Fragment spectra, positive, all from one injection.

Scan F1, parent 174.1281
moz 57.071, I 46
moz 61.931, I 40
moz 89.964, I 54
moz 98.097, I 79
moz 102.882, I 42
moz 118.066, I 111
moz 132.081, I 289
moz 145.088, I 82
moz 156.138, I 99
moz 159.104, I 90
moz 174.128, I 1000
[M+H]+ of C12H15N; probably 2,2,4-Trimethyl-1,2-dihydroquinoline, CC1=CC(C)(C)Nc2ccccc21 or a near isomer. Estimated probability 0.71. Elutes at 1.4 min.
Peak assignments: 57.071 C4H9+; 98.097 C6H12N+; 118.066 C8H8N+; 132.081 C9H10N+; 159.104 C11H13N+•; 174.128 C12H16N+ (precursor)
Structure candidates for C12H15N [M+H]+, most likely first: 2,2,4-Trimethyl-1,2-dihydroquinoline, CC1=CC(C)(C)Nc2ccccc21: 0.39; none of these: 0.61

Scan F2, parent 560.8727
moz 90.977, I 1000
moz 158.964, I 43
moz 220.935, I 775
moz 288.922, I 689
Reads as inorganic or metal-containing ion. Estimated probability 0.80. Elutes at 0.9 min.

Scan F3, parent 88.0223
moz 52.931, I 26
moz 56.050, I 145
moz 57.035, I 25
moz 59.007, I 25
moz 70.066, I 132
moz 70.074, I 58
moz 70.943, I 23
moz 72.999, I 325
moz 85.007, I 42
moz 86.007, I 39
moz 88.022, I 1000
C3H6NS+; most likely C3H5NS as [M+H]+. No structure assigned. Estimated probability 0.75. Elutes at 15.8 min.
Peak assignments: 56.050 C3H6N+; 88.022 C3H6NS+ (precursor)
Structure candidates for C3H5NS [M+H]+, most likely first: Ethyl isothiocyanate, CCN=C=S: 0.12; none of these: 0.88

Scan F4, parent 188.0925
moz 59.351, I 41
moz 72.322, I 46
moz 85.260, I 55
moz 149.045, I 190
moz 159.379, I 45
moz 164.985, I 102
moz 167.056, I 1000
Reads as siloxane background ion. Estimated probability 0.95. Elutes at 6.4 min.

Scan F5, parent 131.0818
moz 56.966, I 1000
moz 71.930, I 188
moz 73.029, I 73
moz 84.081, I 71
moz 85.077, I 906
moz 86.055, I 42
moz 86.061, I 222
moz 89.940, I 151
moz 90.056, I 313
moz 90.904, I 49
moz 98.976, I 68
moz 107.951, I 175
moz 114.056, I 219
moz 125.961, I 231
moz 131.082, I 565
Ion formula C5H11N2O2+; adduct and structure open. Elutes at 17.0 min.

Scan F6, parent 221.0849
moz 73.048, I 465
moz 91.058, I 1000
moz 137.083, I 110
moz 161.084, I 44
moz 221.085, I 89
Reads as metal adduct ion. Estimated probability 0.97. Elutes at 17.9 min.

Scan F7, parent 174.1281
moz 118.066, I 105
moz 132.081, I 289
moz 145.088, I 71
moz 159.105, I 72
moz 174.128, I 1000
[M+H]+ of C12H15N; a weak lead is 2,2,4-Trimethyl-1,2-dihydroquinoline, CC1=CC(C)(C)Nc2ccccc21 or something close to it. Estimated probability 0.55. Elutes at 2.9 min.
Peak assignments: 118.066 C8H8N+; 132.081 C9H10N+; 159.105 C11H13N+•; 174.128 C12H16N+ (precursor)
Structure candidates for C12H15N [M+H]+, most likely first: 2,2,4-Trimethyl-1,2-dihydroquinoline, CC1=CC(C)(C)Nc2ccccc21: 0.33; none of these: 0.67

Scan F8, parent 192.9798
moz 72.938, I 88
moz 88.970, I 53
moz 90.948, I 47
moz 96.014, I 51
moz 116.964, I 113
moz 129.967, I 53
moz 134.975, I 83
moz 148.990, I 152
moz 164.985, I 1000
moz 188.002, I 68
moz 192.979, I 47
Reads as inorganic or metal-containing ion. Estimated probability 0.80. Elutes at 0.8 min.

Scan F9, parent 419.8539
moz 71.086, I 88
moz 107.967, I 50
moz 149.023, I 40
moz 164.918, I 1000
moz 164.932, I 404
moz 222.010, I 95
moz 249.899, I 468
Reads as inorganic or metal-containing ion. Estimated probability 0.80. Elutes at 1.0 min.

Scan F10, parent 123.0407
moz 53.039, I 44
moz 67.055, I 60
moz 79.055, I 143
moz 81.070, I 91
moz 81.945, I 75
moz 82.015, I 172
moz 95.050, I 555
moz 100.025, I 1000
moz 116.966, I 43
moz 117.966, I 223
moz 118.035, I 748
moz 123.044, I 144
Likely magnesium adduct ion: MgC4H7N2O+. Estimated probability 0.92. Elutes at 0.8 min.

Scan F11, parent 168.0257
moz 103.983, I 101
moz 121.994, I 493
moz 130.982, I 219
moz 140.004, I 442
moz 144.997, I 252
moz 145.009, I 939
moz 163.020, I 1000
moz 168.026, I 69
Likely magnesium adduct ion: MgC4H6N3O3+. Estimated probability 0.63. Elutes at 1.0 min.

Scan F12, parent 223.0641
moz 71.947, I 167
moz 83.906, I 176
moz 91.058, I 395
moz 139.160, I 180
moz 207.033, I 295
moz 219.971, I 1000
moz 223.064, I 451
Reads as metal adduct ion. A better scan would help confirm this. Estimated probability 0.82. Elutes at 12.9 min.

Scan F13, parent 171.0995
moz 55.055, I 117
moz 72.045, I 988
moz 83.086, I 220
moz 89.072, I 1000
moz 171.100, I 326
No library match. No confident formula. Elutes at 3.3 min.

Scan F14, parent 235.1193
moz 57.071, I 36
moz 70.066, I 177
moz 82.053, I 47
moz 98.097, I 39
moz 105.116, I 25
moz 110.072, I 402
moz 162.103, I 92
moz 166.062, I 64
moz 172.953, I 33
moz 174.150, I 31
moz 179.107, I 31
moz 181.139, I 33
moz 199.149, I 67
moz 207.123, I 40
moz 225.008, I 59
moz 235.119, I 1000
Likely Cyclo(his-pro), O=C1C(Cc2cnc[nH]2)N=C(O)C2CCCN12 (C11H14N4O2, [M+H]+). Estimated probability 0.82. Elutes at 1.0 min.
Peak assignments: 57.071 C4H9+; 70.066 C4H8N+ pyrrolinium (proline/pyrrolidine immonium); 98.097 C6H12N+; 110.072 C5H8N3+ histidine immonium; 162.103 C9H12N3+; 166.062 C7H8N3O2+; 235.119 C11H15N4O2+ (precursor)
Structure candidates for C11H14N4O2 [M+H]+, most likely first: Cyclo(his-pro), O=C1C(Cc2cnc[nH]2)N=C(O)C2CCCN12: 0.82; none of these: 0.18

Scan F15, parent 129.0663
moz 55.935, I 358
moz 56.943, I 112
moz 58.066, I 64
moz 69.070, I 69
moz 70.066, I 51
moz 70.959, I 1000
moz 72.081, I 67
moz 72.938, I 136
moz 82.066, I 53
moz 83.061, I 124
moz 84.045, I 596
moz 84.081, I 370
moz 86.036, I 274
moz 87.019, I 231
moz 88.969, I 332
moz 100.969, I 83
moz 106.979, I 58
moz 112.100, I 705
Ion formula probably C5H9N2O2+. The call may need more than this one scan. Much of the strong signal is not assigned to this ion. Elutes at 0.3 min.

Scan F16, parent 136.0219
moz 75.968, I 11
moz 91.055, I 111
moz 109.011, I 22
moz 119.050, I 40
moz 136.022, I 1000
Ion formula probably C7H6NS+. Elutes at 1.2 min.

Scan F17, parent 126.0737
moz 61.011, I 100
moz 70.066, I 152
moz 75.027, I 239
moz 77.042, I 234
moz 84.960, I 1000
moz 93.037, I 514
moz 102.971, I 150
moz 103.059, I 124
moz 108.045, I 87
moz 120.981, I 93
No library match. No confident formula. Elutes at 1.8 min.

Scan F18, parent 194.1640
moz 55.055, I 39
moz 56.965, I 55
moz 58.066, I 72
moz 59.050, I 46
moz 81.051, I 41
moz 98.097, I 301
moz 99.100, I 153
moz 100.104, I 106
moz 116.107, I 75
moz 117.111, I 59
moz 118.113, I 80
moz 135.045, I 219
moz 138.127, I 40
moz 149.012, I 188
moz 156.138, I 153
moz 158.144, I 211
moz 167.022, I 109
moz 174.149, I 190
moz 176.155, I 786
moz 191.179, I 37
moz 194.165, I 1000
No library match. No confident formula. Mass differences fit H2O to 176.155. By mass alone: 98.097 C6H12N+. Elutes at 1.0 min.

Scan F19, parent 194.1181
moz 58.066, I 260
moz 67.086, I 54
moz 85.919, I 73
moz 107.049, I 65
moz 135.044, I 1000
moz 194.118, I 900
Tentatively (4-carboxyphenyl)methyl-trimethylazanium, C[N+](C)(C)Cc1ccc(C(=O)O)cc1 (C11H16NO2, [M]+). Estimated probability 0.58. Elutes at 11.4 min.
Peak assignments: 58.066 C3H8N+; 107.049 C7H7O+; 135.044 C8H7O2+; 194.118 C11H16NO2+ (precursor)
Structure candidates for C11H16NO2 [M]+, most likely first: (4-carboxyphenyl)methyl-trimethylazanium, C[N+](C)(C)Cc1ccc(C(=O)O)cc1: 0.58; (3-carboxyphenyl)methyl-trimethylazanium, C[N+](C)(C)Cc1cccc(C(=O)O)c1: 0.06; none of these: 0.36

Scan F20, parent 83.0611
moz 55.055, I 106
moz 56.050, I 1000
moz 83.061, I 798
C4H7N2+; most likely C4H6N2 as [M+H]+. No structure assigned. Estimated probability 0.72. Elutes at 16.4 min.
Peak assignments: 56.050 C3H6N+; 83.061 C4H7N2+ (precursor)
Structure candidates for C4H6N2 [M+H]+, most likely first: Fomepizole, Cc1cn[nH]c1: 0.23; 4-methylimidazole, Cc1cnc[nH]1: 0.06; 1-Methylimidazole, Cn1ccnc1: 0.05; 2-Methylimidazole, Cc1ncc[nH]1: 0.04; none of these: 0.62

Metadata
Acquired on: Q Exactive HF
Study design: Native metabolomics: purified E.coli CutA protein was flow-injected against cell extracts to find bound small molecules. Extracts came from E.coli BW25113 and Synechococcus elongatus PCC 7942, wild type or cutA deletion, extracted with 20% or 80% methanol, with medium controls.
Preparation in this study: Cell pellets from exponentially growing cultures extracted with 20% or 80% MeOH; CutA protein flow-injected with extract; Q Exactive HF.
This injection: treatment: CutA protein flow injection; medium: BG11; run type: medium control; extract: 20% methanol
Study: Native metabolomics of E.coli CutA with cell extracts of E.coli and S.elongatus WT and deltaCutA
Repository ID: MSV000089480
